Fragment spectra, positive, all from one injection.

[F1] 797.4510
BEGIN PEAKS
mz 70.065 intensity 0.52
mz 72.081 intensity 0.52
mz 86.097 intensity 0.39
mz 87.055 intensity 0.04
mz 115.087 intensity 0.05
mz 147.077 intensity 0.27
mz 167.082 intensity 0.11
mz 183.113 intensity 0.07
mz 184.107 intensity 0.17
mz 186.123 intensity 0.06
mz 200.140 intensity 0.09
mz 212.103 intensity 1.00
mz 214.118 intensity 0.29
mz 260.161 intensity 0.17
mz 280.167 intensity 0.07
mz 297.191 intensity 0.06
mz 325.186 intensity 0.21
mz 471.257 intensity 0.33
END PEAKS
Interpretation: Likely formula C35H60N10O11 ([M+H]+, ion C35H61N10O11+). Estimated probability 0.76. Retention 3.3 min.
Peak formulas, by exact mass: 70.065 C4H8N+ | 72.081 C4H10N+ | 86.097 C5H12N+ | 87.055 C3H7N2O+ | 115.087 C5H11N2O+ | 147.077 C5H11N2O3+ | 167.082 C8H11N2O2+ | 183.113 C9H15N2O2+ | 184.107 C6H12N6O+• | 186.123 C8H16N3O2+ | 200.140 C9H18N3O2+ | 212.103 C9H14N3O3+ | 214.118 C9H16N3O3+ | 260.161 C11H22N3O4+

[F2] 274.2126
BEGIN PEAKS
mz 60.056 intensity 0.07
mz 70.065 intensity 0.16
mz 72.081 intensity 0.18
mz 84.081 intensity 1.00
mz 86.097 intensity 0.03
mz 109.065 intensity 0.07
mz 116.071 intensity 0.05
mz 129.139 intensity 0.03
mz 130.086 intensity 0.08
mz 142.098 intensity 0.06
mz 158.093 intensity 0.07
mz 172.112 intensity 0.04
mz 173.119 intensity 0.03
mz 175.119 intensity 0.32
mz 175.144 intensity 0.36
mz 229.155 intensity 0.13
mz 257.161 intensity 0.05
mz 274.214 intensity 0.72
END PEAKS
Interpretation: Ion formula probably C13H28N3O3+. This spectrum alone may not be enough to confirm it. Estimated probability 0.61. Retention 3.1 min.
Peak formulas, by exact mass: 70.065 C4H8N+ | 72.081 C4H10N+ | 84.081 C5H10N+ | 109.065 C7H9O+ | 116.071 C5H10NO2+ | 130.086 C6H12NO2+ | 142.098 C6H12N3O+ | 158.093 C6H12N3O2+ | 175.144 C8H19N2O2+ (loss of C5H9NO) | 229.155 C11H21N2O3+ (loss of C2H7N) | 274.214 C13H28N3O3+ (precursor)
Candidates for C13H27N3O3 [M+H]+, with the chance of each: 11% CC(C)C(NC(=O)C(N)CCCCN(C)C)C(=O)O (in silico) | 89% other

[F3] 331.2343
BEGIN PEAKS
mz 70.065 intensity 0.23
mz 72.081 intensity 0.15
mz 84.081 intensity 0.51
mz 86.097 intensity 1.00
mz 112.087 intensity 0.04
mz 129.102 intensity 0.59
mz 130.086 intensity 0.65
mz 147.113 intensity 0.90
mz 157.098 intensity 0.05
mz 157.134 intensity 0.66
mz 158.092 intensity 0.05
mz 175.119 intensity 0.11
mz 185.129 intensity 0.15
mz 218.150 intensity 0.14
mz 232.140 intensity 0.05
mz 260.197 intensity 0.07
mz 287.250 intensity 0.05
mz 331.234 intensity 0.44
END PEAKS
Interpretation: [M+H]+ of C15H30N4O4; a weak lead is alanylisoleucyllysine, CCC(C)C(NC(=O)C(C)N)C(=O)NC(CCCCN)C(=O)O or something close to it. Likely class: Polypeptides. Estimated probability 0.51. Retention 3.1 min.
Peak formulas, by exact mass: 70.065 C4H8N+ | 72.081 C4H10N+ | 84.081 C5H10N+ | 86.097 C5H12N+ | 112.087 C5H10N3+ | 129.102 C6H13N2O+ | 130.086 C6H12NO2+ | 147.113 C6H15N2O2+ | 157.098 C7H13N2O2+ | 157.134 C8H17N2O+ | 158.092 C6H12N3O2+ | 175.119 C6H15N4O2+ | 185.129 C9H17N2O2+ | 218.150 C9H20N3O3+ | 260.197 C12H26N3O3+ (loss of C3H5NO) | 331.234 C15H31N4O4+ (precursor)
Candidates for C15H30N4O4 [M+H]+, with the chance of each: 5% alanylisoleucyllysine, CCC(C)C(NC(=O)C(C)N)C(=O)NC(CCCCN)C(=O)O | 5% alanylleucyllysine, CC(C)CC(NC(=O)C(C)N)C(=O)NC(CCCCN)C(=O)O | 90% other

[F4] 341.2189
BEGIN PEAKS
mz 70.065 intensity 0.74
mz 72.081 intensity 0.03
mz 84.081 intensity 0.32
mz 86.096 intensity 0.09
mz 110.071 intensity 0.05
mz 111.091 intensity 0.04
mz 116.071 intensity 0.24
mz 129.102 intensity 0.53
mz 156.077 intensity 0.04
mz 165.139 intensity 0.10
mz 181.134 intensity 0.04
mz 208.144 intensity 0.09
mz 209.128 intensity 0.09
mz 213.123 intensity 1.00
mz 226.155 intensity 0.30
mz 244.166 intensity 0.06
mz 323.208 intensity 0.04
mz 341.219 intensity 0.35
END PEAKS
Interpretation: [M+H]+ of C16H28N4O4; a weak lead is Lys-Pro-Pro, NCCCCC(N)C(=O)N1CCCC1C(=O)N1CCCC1C(=O)O or something close to it. Likely class: Polypeptides. Estimated probability 0.53. Retention 3.0 min.
Peak formulas, by exact mass: 70.065 C4H8N+ | 84.081 C5H10N+ | 86.096 C5H12N+ | 110.071 C5H8N3+ | 111.091 C6H11N2+ | 116.071 C5H10NO2+ | 129.102 C6H13N2O+ | 156.077 C6H10N3O2+ | 165.139 C10H17N2+ | 181.134 C10H17N2O+ | 208.144 C11H18N3O+ | 209.128 C11H17N2O2+ | 213.123 C10H17N2O3+ | 226.155 C11H20N3O2+ | 244.166 C11H22N3O3+ (loss of C5H7NO) | 323.208 C16H27N4O3+ (loss of H2O) | 341.219 C16H29N4O4+ (precursor)
Candidates for C16H28N4O4 [M+H]+, with the chance of each: 53% Lys-Pro-Pro, NCCCCC(N)C(=O)N1CCCC1C(=O)N1CCCC1C(=O)O | 47% other

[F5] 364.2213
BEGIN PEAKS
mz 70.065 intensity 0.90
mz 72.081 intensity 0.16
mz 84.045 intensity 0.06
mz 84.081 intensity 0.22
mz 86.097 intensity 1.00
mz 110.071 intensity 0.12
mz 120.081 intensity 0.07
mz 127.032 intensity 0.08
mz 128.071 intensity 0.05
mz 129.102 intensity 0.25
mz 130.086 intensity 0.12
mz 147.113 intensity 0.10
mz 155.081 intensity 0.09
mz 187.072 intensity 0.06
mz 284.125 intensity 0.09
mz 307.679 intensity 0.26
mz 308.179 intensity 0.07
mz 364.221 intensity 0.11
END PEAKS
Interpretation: Likely formula C17H31N3O4 ([M+Na]+, ion C17H31N3NaO4+). Estimated probability 0.83. Retention 3.4 min.
Peak formulas, by exact mass: 70.065 C4H8N+ | 72.081 C4H10N+ | 84.045 C4H6NO+ | 84.081 C5H10N+ | 86.097 C5H12N+ | 110.071 C5H8N3+ | 120.081 C8H10N+ | 128.071 C6H10NO2+ | 129.102 C6H13N2O+ | 130.086 C6H12NO2+ | 147.113 C6H15N2O2+ | 155.081 C7H11N2O2+ | 187.072 C7H11N2O4+ | 364.221 C17H31N3NaO4+ (precursor)

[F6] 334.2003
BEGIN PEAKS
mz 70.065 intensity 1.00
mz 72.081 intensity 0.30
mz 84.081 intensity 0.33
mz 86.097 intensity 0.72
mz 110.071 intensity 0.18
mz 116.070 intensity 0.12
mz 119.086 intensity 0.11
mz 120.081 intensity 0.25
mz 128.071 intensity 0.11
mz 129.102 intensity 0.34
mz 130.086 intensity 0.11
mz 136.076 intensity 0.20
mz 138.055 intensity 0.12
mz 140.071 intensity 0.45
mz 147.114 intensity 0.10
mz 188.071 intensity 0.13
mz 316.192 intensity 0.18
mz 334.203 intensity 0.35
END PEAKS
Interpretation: Ion formula probably C19H28NO4+. A better scan would help confirm this. Estimated probability 0.85. Retention 3.4 min.
Peak formulas, by exact mass: 70.065 C4H8N+ | 72.081 C4H10N+ | 84.081 C5H10N+ | 86.097 C5H12N+ | 116.070 C5H10NO2+ | 119.086 C9H11+ | 120.081 C8H10N+ | 128.071 C6H10NO2+ | 130.086 C6H12NO2+ | 136.076 C8H10NO+ | 138.055 C7H8NO2+ | 140.071 C7H10NO2+ | 188.071 C11H10NO2+ | 334.203 C19H28NO4+ (precursor)

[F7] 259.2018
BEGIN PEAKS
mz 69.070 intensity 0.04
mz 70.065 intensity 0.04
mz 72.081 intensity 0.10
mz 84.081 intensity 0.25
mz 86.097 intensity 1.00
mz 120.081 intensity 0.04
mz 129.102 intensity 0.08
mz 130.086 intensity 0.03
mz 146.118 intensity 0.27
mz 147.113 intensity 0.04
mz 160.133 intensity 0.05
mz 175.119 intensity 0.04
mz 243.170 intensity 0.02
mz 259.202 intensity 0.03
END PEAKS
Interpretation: [M+H]+ of C13H26N2O3; probably Leu-leu-ome, COC(=O)C(CC(C)C)NC(=O)C(N)CC(C)C or a near isomer. Estimated probability 0.74. Retention 3.3 min.
Peak formulas, by exact mass: 72.081 C4H10N+ | 84.081 C5H10N+ | 86.097 C5H12N+ | 120.081 C8H10N+ | 129.102 C6H13N2O+ | 146.118 C7H16NO2+ | 160.133 C8H18NO2+ (loss of C5H9NO) | 259.202 C13H27N2O3+ (precursor)
Candidates for C13H26N2O3 [M+H]+, with the chance of each: 50% Leu-leu-ome, COC(=O)C(CC(C)C)NC(=O)C(N)CC(C)C | 50% other

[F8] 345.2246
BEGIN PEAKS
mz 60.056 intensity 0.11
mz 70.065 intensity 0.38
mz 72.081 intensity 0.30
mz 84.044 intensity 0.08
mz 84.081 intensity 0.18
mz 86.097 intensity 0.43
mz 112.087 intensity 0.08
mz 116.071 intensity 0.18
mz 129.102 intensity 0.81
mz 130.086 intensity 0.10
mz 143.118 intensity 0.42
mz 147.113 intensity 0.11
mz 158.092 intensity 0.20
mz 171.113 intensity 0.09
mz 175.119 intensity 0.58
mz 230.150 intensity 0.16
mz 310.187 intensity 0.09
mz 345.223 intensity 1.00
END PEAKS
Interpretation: [M+H]+ of C14H28N6O4; a weak lead is Gly-Ile-Arg, CCC(C)C(NC(=O)CN)C(=O)NC(CCCN=C(N)N)C(=O)O or something close to it. Estimated probability 0.51. Retention 3.1 min.
Peak formulas, by exact mass: 70.065 C4H8N+ | 72.081 C4H10N+ | 84.044 C4H6NO+ | 84.081 C5H10N+ | 86.097 C5H12N+ | 112.087 C5H10N3+ | 116.071 C5H10NO2+ | 129.102 C6H13N2O+ | 130.086 C6H12NO2+ | 143.118 C7H15N2O+ | 147.113 C6H15N2O2+ | 158.092 C6H12N3O2+ | 171.113 C8H15N2O2+ | 175.119 C6H15N4O2+ | 230.150 C10H20N3O3+ | 310.187 C14H24N5O3+ (loss of H2O + NH3) | 345.223 C14H29N6O4+ (precursor)

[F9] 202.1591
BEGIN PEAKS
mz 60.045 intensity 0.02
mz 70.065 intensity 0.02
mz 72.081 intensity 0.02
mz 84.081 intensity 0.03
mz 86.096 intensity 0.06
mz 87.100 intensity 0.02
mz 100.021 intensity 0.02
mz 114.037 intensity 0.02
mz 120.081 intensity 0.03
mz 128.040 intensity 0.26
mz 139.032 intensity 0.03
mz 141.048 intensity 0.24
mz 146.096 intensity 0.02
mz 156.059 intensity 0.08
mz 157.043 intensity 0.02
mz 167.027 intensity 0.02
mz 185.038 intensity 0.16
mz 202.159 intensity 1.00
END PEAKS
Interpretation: Fragments with one fitting formula: 146.096 C10H12N+, 120.081 C8H10N+, 84.081 C5H10N+, 72.081 C4H10N+, 70.065 C4H8N+. Retention 3.2 min.

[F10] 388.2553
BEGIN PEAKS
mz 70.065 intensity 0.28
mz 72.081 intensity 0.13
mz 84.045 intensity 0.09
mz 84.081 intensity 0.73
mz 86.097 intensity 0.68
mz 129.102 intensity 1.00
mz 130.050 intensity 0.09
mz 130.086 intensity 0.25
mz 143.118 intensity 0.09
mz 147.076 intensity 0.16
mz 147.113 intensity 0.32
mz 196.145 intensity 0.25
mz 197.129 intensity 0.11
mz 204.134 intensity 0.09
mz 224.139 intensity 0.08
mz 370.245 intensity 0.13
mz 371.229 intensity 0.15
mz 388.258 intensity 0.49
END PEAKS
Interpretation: Likely formula C17H33N5O5 ([M+H]+, ion C17H34N5O5+). Estimated probability 0.98. Retention 3.1 min.
Peak formulas, by exact mass: 70.065 C4H8N+ | 72.081 C4H10N+ | 84.045 C4H6NO+ | 84.081 C5H10N+ | 86.097 C5H12N+ | 129.102 C6H13N2O+ | 130.050 C5H8NO3+ | 130.086 C6H12NO2+ | 143.118 C7H15N2O+ | 147.076 C5H11N2O3+ | 147.113 C6H15N2O2+ | 196.145 C10H18N3O+ | 197.129 C10H17N2O2+ | 204.134 C8H18N3O3+ | 224.139 C11H18N3O2+ | 370.245 C17H32N5O4+ (loss of H2O) | 371.229 C17H31N4O5+ (loss of NH3) | 388.258 C17H34N5O5+ (precursor)
Candidates for C17H33N5O5 [M+H]+, with the chance of each: 16% glutaminylisoleucyllysine, CCC(C)C(NC(=O)C(N)CCC(N)=O)C(=O)NC(CCCCN)C(=O)O | 14% glutaminylleucyllysine, CC(C)CC(NC(=O)C(N)CCC(N)=O)C(=O)NC(CCCCN)C(=O)O | 70% other

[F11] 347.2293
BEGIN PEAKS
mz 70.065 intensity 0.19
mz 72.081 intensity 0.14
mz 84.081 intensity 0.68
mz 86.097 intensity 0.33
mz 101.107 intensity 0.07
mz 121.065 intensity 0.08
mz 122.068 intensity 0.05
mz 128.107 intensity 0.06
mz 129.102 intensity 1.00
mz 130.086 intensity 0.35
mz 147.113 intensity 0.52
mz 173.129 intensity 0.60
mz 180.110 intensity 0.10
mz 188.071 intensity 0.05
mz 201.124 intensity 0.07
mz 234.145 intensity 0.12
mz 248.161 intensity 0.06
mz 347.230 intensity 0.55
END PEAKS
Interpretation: [M+H]+ of C15H30N4O5; a weak lead is threonylvalyllysine, CC(C)C(NC(=O)C(N)C(C)O)C(=O)NC(CCCCN)C(=O)O or something close to it. Estimated probability 0.52. Retention 3.1 min.
Peak formulas, by exact mass: 70.065 C4H8N+ | 72.081 C4H10N+ | 84.081 C5H10N+ | 86.097 C5H12N+ | 101.107 C5H13N2+ | 121.065 C8H9O+ | 128.107 C7H14NO+ | 129.102 C6H13N2O+ | 130.086 C6H12NO2+ | 147.113 C6H15N2O2+ | 173.129 C8H17N2O2+ | 188.071 C11H10NO2+ | 201.124 C9H17N2O3+ | 234.145 C9H20N3O4+ | 248.161 C10H22N3O4+ (loss of C5H9NO) | 347.230 C15H31N4O5+ (precursor)
Candidates for C15H30N4O5 [M+H]+, with the chance of each: 29% threonylvalyllysine, CC(C)C(NC(=O)C(N)C(C)O)C(=O)NC(CCCCN)C(=O)O | 71% other

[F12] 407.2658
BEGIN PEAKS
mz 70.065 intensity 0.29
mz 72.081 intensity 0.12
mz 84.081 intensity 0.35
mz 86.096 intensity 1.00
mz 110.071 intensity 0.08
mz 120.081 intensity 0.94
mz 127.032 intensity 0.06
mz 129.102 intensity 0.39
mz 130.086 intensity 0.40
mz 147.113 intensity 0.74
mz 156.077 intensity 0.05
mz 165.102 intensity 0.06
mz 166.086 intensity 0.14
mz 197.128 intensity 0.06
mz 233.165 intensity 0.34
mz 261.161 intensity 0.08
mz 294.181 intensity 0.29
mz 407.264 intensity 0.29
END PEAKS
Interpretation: [M+H]+ of C21H34N4O4; a weak lead is FIK, CCC(C)C(NC(=O)C(N)Cc1ccccc1)C(=O)NC(CCCCN)C(=O)O or something close to it. Likely class: Polypeptides. Estimated probability 0.53. Retention 3.4 min.
Peak formulas, by exact mass: 70.065 C4H8N+ | 72.081 C4H10N+ | 84.081 C5H10N+ | 86.096 C5H12N+ | 110.071 C5H8N3+ | 120.081 C8H10N+ | 129.102 C6H13N2O+ | 130.086 C6H12NO2+ | 147.113 C6H15N2O2+ | 156.077 C6H10N3O2+ | 165.102 C9H13N2O+ | 166.086 C9H12NO2+ | 197.128 C10H17N2O2+ | 233.165 C14H21N2O+ | 294.181 C15H24N3O3+ | 407.264 C21H35N4O4+ (precursor)
Candidates for C21H34N4O4 [M+H]+, with the chance of each: 19% phenylalanylleucyllysine, CC(C)CC(NC(=O)C(N)Cc1ccccc1)C(=O)NC(CCCCN)C(=O)O | 13% FIK, CCC(C)C(NC(=O)C(N)Cc1ccccc1)C(=O)NC(CCCCN)C(=O)O | 3% leucylphenylalanyllysine, CC(C)CC(N)C(=O)NC(Cc1ccccc1)C(=O)NC(CCCCN)C(=O)O | 65% other

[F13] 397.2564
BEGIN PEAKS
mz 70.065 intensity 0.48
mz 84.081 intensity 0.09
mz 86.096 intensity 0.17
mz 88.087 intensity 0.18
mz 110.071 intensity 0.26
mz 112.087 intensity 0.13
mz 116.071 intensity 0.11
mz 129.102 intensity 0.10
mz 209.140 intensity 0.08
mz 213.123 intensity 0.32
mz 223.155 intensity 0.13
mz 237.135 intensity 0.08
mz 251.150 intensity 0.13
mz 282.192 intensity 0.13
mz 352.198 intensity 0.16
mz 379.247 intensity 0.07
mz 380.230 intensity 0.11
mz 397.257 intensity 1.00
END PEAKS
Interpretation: Ion formula probably C18H33N6O4+. This spectrum alone may not be enough to confirm it. Estimated probability 0.58. Retention 3.1 min.
Peak formulas, by exact mass: 70.065 C4H8N+ | 84.081 C5H10N+ | 86.096 C5H12N+ | 88.087 C3H10N3+ | 110.071 C5H8N3+ | 112.087 C5H10N3+ | 116.071 C5H10NO2+ | 129.102 C6H13N2O+ | 209.140 C10H17N4O+ | 213.123 C10H17N2O3+ | 223.155 C11H19N4O+ | 237.135 C11H17N4O2+ | 251.150 C12H19N4O2+ | 282.192 C13H24N5O2+ | 352.198 C16H26N5O4+ (loss of C2H7N) | 380.230 C18H30N5O4+ (loss of NH3) | 397.257 C18H33N6O4+ (precursor)

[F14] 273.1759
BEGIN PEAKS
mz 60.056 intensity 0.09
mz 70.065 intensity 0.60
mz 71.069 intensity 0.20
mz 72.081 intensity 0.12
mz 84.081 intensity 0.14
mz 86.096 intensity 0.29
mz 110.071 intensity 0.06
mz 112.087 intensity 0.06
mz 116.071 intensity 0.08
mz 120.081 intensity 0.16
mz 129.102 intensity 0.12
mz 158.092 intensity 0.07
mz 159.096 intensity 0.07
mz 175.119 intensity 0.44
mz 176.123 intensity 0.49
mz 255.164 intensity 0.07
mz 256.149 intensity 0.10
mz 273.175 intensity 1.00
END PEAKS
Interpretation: Losses from the precursor: NH3 to 256.149. Fragments with one fitting formula: 129.102 C6H13N2O+, 112.087 C5H10N3+, 110.071 C5H8N3+, 86.096 C5H12N+, 84.081 C5H10N+, 72.081 C4H10N+, 70.065 C4H8N+. Commonly read as 86.096 (leucine or isoleucine immonium), 84.081 (lysine or pipecolate immonium), 70.065 (proline immonium), though other structures fit. Retention 3.3 min.

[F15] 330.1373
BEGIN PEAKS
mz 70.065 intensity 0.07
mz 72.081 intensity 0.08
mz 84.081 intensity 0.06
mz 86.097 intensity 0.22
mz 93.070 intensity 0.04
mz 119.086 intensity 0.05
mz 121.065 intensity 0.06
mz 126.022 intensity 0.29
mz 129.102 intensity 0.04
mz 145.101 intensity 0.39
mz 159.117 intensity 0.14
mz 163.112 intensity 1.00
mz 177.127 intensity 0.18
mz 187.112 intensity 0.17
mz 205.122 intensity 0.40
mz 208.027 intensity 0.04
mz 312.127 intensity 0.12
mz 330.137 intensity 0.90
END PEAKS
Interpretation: Ion formula probably C15H24NO5S+. Another ion of the same compound would help confirm this. Estimated probability 0.65. Retention 3.1 min.
Peak formulas, by exact mass: 70.065 C4H8N+ | 72.081 C4H10N+ | 84.081 C5H10N+ | 86.097 C5H12N+ | 93.070 C7H9+ | 119.086 C9H11+ | 121.065 C8H9O+ | 126.022 C2H8NO3S+ | 145.101 C11H13+ | 159.117 C12H15+ | 163.112 C11H15O+ | 177.127 C12H17O+ | 187.112 C13H15O+ | 205.122 C13H17O2+ | 312.127 C15H22NO4S+ (loss of H2O) | 330.137 C15H24NO5S+ (precursor)

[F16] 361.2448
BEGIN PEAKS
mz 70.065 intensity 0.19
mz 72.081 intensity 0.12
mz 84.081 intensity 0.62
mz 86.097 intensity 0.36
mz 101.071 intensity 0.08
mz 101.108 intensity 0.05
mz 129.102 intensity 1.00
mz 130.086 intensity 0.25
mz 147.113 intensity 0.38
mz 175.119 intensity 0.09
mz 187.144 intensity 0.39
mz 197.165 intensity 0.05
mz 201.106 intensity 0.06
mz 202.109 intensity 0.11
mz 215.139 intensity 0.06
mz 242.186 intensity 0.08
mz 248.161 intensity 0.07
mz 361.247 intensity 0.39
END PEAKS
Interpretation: [M+H]+ of C16H32N4O5; a weak lead is threonylisoleucyllysine, CCC(C)C(NC(=O)C(N)C(C)O)C(=O)NC(CCCCN)C(=O)O or something close to it. Estimated probability 0.51. Retention 3.1 min.
Peak formulas, by exact mass: 70.065 C4H8N+ | 72.081 C4H10N+ | 84.081 C5H10N+ | 86.097 C5H12N+ | 101.071 C4H9N2O+ | 101.108 C5H13N2+ | 129.102 C6H13N2O+ | 130.086 C6H12NO2+ | 147.113 C6H15N2O2+ | 175.119 C6H15N4O2+ | 187.144 C9H19N2O2+ | 197.165 C11H21N2O+ | 215.139 C10H19N2O3+ | 242.186 C12H24N3O2+ | 248.161 C10H22N3O4+ | 361.247 C16H33N4O5+ (precursor)
Candidates for C16H32N4O5 [M+H]+, with the chance of each: 11% threonylisoleucyllysine, CCC(C)C(NC(=O)C(N)C(C)O)C(=O)NC(CCCCN)C(=O)O | 9% threonylleucyllysine, CC(C)CC(NC(=O)C(N)C(C)O)C(=O)NC(CCCCN)C(=O)O | 80% other

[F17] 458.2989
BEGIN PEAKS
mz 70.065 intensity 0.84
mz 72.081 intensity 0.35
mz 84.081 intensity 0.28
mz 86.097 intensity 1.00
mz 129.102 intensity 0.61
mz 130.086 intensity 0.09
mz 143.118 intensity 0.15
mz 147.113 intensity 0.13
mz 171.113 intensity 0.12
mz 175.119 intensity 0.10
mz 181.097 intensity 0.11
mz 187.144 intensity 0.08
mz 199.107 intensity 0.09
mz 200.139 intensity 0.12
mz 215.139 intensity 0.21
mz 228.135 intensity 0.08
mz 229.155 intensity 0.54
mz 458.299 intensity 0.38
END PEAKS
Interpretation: Likely formula C21H39N5O6 ([M+H]+, ion C21H40N5O6+). Estimated probability 0.82. Retention 3.4 min.
Peak formulas, by exact mass: 70.065 C4H8N+ | 72.081 C4H10N+ | 84.081 C5H10N+ | 86.097 C5H12N+ | 129.102 C6H13N2O+ | 130.086 C6H12NO2+ | 143.118 C7H15N2O+ | 147.113 C6H15N2O2+ | 171.113 C8H15N2O2+ | 175.119 C6H15N4O2+ | 181.097 C9H13N2O2+ | 187.144 C9H19N2O2+ | 199.107 C9H15N2O3+ | 200.139 C9H18N3O2+ | 215.139 C10H19N2O3+ | 228.135 C10H18N3O3+ | 229.155 C11H21N2O3+ | 458.299 C21H40N5O6+ (precursor)

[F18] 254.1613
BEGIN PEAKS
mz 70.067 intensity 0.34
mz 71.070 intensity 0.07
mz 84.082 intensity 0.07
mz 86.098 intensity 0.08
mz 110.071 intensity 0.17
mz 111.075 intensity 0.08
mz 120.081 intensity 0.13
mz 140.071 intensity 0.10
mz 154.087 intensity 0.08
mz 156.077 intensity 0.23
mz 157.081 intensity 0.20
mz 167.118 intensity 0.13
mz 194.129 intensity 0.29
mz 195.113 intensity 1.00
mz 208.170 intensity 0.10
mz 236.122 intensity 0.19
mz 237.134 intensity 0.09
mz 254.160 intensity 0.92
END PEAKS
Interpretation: Ion formula probably C11H20N5O2+. Estimated probability 0.52. Retention 3.1 min.
Peak formulas, by exact mass: 110.071 C5H8N3+ | 120.081 C8H10N+ | 140.071 C7H10NO2+ | 154.087 C8H12NO2+ | 156.077 C6H10N3O2+ (loss of C5H10N2) | 167.118 C9H15N2O+ (loss of C2H5N3O) | 194.129 C10H16N3O+ (loss of CH4N2O) | 195.113 C10H15N2O2+ (loss of CH5N3) | 237.134 C11H17N4O2+ (loss of NH3) | 254.160 C11H20N5O2+ (precursor)
Candidates for C11H19N5O2 [M+H]+, with the chance of each: 34% Verpacamide A, NC(N)=NCCCC1NC(=O)C2CCCN2C1=O | 66% other

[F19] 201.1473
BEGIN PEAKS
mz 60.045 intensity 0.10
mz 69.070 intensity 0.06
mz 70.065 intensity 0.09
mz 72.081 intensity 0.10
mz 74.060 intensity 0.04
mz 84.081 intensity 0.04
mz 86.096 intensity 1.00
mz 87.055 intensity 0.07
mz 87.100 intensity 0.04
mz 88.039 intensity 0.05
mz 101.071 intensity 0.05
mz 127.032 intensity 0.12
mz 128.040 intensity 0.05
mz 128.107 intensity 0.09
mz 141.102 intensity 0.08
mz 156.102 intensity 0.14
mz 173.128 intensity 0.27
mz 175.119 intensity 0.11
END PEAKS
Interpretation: Fragments with one fitting formula: 173.128 C8H17N2O2+, 156.102 C8H14NO2+, 141.102 C7H13N2O+, 128.107 C7H14NO+, 69.070 C5H9+. Retention 3.4 min.

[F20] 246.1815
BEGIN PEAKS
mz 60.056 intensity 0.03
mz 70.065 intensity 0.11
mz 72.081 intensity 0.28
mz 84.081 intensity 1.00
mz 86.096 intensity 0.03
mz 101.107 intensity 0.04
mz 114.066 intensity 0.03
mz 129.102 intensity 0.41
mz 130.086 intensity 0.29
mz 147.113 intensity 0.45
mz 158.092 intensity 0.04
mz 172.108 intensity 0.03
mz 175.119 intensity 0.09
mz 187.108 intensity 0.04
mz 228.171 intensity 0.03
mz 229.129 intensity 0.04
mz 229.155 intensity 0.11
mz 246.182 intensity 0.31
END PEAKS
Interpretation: [M+H]+ of C11H23N3O3; a weak lead is Valyllysine, CC(C)C(N)C(=O)NC(CCCCN)C(=O)O or something close to it. Estimated probability 0.51. Retention 3.1 min.
Peak formulas, by exact mass: 70.065 C4H8N+ | 72.081 C4H10N+ | 84.081 C5H10N+ | 101.107 C5H13N2+ | 129.102 C6H13N2O+ | 130.086 C6H12NO2+ | 147.113 C6H15N2O2+ (loss of C5H9NO) | 158.092 C6H12N3O2+ (loss of C5H12O) | 229.155 C11H21N2O3+ (loss of NH3) | 246.182 C11H24N3O3+ (precursor)
Candidates for C11H23N3O3 [M+H]+, with the chance of each: 36% Valyllysine, CC(C)C(N)C(=O)NC(CCCCN)C(=O)O | 64% other

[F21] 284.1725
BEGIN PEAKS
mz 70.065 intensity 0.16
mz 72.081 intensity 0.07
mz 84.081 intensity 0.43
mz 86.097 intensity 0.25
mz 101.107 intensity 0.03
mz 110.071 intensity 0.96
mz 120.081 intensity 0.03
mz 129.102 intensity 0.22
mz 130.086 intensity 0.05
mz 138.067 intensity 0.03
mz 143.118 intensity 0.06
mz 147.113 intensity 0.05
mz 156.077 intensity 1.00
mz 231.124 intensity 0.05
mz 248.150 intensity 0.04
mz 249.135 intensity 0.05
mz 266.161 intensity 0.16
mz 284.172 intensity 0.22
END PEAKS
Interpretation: [M+H]+ of C12H21N5O3; a weak lead is Histidinyl-Lysine, NCCCCC(NC(=O)C(N)Cc1c[nH]cn1)C(=O)O or something close to it. Estimated probability 0.52. Retention 3.5 min.
Peak formulas, by exact mass: 70.065 C4H8N+ | 72.081 C4H10N+ | 84.081 C5H10N+ | 86.097 C5H12N+ | 110.071 C5H8N3+ | 129.102 C6H13N2O+ | 130.086 C6H12NO2+ | 143.118 C7H15N2O+ | 147.113 C6H15N2O2+ | 156.077 C6H10N3O2+ | 231.124 C12H15N4O+ (loss of 2 H2O + NH3) | 249.135 C12H17N4O2+ (loss of H2O + NH3) | 266.161 C12H20N5O2+ (loss of H2O) | 284.172 C12H22N5O3+ (precursor)
Candidates for C12H21N5O3 [M+H]+, with the chance of each: 52% Histidinyl-Lysine, NCCCCC(NC(=O)C(N)Cc1c[nH]cn1)C(=O)O | 48% other

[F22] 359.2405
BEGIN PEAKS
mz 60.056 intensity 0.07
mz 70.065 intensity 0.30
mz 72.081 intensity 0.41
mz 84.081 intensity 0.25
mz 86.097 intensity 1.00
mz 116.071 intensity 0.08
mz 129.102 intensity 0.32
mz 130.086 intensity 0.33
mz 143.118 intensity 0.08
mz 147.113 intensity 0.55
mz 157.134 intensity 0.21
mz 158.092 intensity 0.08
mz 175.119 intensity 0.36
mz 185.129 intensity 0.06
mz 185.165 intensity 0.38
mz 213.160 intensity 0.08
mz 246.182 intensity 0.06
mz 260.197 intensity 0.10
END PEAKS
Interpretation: [M+H]+ of C15H30N6O4; a weak lead is alanylleucylarginine, CC(C)CC(NC(=O)C(C)N)C(=O)NC(CCCN=C(N)N)C(=O)O or something close to it. Estimated probability 0.51. Retention 3.2 min.
Peak formulas, by exact mass: 70.065 C4H8N+ | 72.081 C4H10N+ | 84.081 C5H10N+ | 86.097 C5H12N+ | 116.071 C5H10NO2+ | 129.102 C6H13N2O+ | 130.086 C6H12NO2+ | 143.118 C7H15N2O+ | 147.113 C6H15N2O2+ | 157.134 C8H17N2O+ | 158.092 C6H12N3O2+ | 175.119 C6H15N4O2+ | 185.165 C10H21N2O+ | 213.160 C11H21N2O2+ | 246.182 C11H24N3O3+ | 260.197 C12H26N3O3+ (loss of C3H5N3O)
Candidates for C15H30N6O4 [M+H]+, with the chance of each: 6% leucylalanylarginine, CC(C)CC(N)C(=O)NC(C)C(=O)NC(CCCN=C(N)N)C(=O)O | 5% alanylleucylarginine, CC(C)CC(NC(=O)C(C)N)C(=O)NC(CCCN=C(N)N)C(=O)O | 89% other

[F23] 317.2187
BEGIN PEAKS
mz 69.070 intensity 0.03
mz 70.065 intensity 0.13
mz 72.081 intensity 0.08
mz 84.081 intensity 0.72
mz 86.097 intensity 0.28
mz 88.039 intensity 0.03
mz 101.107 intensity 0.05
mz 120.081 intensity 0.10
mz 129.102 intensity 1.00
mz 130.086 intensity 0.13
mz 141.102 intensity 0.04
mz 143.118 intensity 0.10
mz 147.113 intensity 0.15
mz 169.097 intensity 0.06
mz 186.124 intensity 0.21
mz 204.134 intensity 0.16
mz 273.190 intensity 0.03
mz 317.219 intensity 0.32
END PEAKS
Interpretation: [M+H]+ of C14H28N4O4; a weak lead is glycylisoleucyllysine, CCC(C)C(NC(=O)CN)C(=O)NC(CCCCN)C(=O)O or something close to it. Likely class: Polypeptides. Estimated probability 0.51. Retention 3.4 min.
Peak formulas, by exact mass: 70.065 C4H8N+ | 72.081 C4H10N+ | 84.081 C5H10N+ | 86.097 C5H12N+ | 101.107 C5H13N2+ | 120.081 C8H10N+ | 129.102 C6H13N2O+ | 130.086 C6H12NO2+ | 141.102 C7H13N2O+ | 143.118 C7H15N2O+ | 147.113 C6H15N2O2+ | 169.097 C8H13N2O2+ | 186.124 C8H16N3O2+ | 204.134 C8H18N3O3+ | 317.219 C14H29N4O4+ (precursor)
Candidates for C14H28N4O4 [M+H]+, with the chance of each: 9% glycylisoleucyllysine, CCC(C)C(NC(=O)CN)C(=O)NC(CCCCN)C(=O)O | 4% glycylleucyllysine, CC(C)CC(NC(=O)CN)C(=O)NC(CCCCN)C(=O)O | 87% other

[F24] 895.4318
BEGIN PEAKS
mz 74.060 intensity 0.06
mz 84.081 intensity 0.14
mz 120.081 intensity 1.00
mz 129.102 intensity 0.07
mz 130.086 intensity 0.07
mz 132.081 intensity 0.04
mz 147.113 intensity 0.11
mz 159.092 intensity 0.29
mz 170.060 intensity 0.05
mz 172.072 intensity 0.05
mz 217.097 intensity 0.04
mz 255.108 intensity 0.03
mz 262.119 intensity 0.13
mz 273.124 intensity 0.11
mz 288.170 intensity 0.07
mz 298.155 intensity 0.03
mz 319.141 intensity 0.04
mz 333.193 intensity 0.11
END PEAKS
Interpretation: Fragments with one fitting formula: 159.092 C10H11N2+, 147.113 C6H15N2O2+, 130.086 C6H12NO2+, 129.102 C6H13N2O+, 120.081 C8H10N+, 84.081 C5H10N+, 74.060 C3H8NO+. Commonly read as 159.092 (tryptophan immonium), 120.081 (phenylalanine immonium), though other structures fit. Retention 3.3 min.

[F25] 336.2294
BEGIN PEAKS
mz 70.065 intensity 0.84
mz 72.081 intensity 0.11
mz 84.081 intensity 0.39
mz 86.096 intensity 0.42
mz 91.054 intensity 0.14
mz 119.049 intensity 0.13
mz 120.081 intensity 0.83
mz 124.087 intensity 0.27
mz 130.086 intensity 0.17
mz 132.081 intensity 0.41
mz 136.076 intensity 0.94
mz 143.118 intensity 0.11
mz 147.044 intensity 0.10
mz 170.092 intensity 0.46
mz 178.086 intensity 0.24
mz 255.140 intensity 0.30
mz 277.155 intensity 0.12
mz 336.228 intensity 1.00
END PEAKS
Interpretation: Fragments with one fitting formula: 170.092 C7H12N3O2+, 143.118 C7H15N2O+, 136.076 C8H10NO+, 132.081 C9H10N+, 130.086 C6H12NO2+, 124.087 C6H10N3+, 120.081 C8H10N+, 91.054 C7H7+, 86.096 C5H12N+, 84.081 C5H10N+, 72.081 C4H10N+, 70.065 C4H8N+. Commonly read as 136.076 (tyrosine immonium), 120.081 (phenylalanine immonium), 86.096 (leucine or isoleucine immonium), though other structures fit. Retention 3.2 min.

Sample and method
Source given for the study: environmental samples
Instrument: Q Exactive
Method: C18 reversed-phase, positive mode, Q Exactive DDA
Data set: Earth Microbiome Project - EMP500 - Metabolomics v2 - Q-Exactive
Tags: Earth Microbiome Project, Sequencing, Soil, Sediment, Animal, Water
